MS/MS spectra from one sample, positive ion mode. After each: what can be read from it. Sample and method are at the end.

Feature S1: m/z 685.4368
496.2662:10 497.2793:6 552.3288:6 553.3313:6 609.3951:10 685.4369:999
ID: Likely Tris(2,4-di-tert-butylphenyl)phosphate, CC(C)(C)c1ccc(OP(=O)(Oc2ccc(C(C)(C)C)cc2C(C)(C)C)Oc2ccc(C(C)(C)C)cc2C(C)(C)C)c(C(C)(C)C)c1 (C42H63O4P, [M+Na]+). Class: Organic phosphoric acids and derivatives. Another ion of the same compound would help confirm this. Retention 708 s.

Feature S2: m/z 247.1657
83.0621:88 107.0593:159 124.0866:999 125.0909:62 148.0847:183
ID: Tentative composition C12H19N6+. Retention 796 s.
Peaks:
- 83.0621 C4H7N2+ (C8H12N4 lost)
- 107.0593 C6H7N2+ (C6H12N4 lost)
- 124.0866 C6H10N3+ (C6H9N3 lost)

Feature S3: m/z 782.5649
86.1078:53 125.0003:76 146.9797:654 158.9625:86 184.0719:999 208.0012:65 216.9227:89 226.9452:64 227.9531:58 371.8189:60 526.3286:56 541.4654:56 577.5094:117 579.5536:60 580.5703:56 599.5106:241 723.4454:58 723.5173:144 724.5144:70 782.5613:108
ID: Tentative composition C42H82NNaO8P+. Class: Glycerophospholipids. Retention 792 s.
Peaks:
- 541.4654 C31H67NaO3P+
- 782.5613 precursor

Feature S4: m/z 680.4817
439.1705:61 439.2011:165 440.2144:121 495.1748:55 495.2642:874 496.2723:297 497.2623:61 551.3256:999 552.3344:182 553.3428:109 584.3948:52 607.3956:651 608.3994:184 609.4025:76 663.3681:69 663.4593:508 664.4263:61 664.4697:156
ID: Likely Tris(2,4-di-tert-butylphenyl)phosphate, CC(C)(C)c1ccc(OP(=O)(Oc2ccc(C(C)(C)C)cc2C(C)(C)C)Oc2ccc(C(C)(C)C)cc2C(C)(C)C)c(C(C)(C)C)c1 (C42H63O4P, [M+NH4]+). Class: Organic phosphoric acids and derivatives. Retention 705 s.
Possible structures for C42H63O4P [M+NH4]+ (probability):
- Tris(2,4-di-tert-butylphenyl)phosphate, CC(C)(C)c1ccc(OP(=O)(Oc2ccc(C(C)(C)C)cc2C(C)(C)C)Oc2ccc(C(C)(C)C)cc2C(C)(C)C)c(C(C)(C)C)c1: 0.81
- none of these: 0.19
Peaks:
- 439.2011 C26H32O4P+
- 495.2642 C30H40O4P+ (C12H27N lost)
- 551.3256 C34H48O4P+ (C8H19N lost)
- 553.3428 C34H50O4P+ (C8H17N lost)
- 607.3956 C38H56O4P+ (C4H11N lost)
- 663.4593 C42H64O4P+ (NH3 lost)

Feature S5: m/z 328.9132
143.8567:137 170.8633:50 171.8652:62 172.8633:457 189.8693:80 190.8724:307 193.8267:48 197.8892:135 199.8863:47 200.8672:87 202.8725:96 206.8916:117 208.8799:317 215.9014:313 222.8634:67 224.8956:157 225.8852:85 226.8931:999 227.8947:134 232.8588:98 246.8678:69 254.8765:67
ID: Likely inorganic or metal-containing ion. Retention 828 s.

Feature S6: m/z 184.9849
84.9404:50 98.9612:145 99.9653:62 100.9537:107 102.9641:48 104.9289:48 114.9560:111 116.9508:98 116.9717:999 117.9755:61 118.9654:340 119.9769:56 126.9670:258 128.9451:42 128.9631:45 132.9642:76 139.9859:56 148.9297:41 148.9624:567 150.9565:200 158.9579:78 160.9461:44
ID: Likely inorganic or metal-containing ion. Retention 800 s.

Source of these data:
Sample origin: Mus musculus
Acquired on: maXis
Preparation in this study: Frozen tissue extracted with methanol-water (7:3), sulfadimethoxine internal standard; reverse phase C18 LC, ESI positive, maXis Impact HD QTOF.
Study design: Antibiotic-treated mice were gavaged with individual bile acids (glycocholic, taurocholic, tyrosocholic, or a phenylalanocholic/leucocholic/tyrosocholic mix) or vehicle. Tissues and blood from many body sites were profiled by LC-MS to map bile acid distribution.
Extract: methanol-water (7:3)
Material: stomach
Background: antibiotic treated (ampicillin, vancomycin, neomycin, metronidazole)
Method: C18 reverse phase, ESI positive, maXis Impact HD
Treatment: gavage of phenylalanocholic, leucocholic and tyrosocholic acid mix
Health: healthy
Data set: Antibiotic Mice All Tissue
Keywords: Antibiotics, Bile Acids, Mice tissue
Accession: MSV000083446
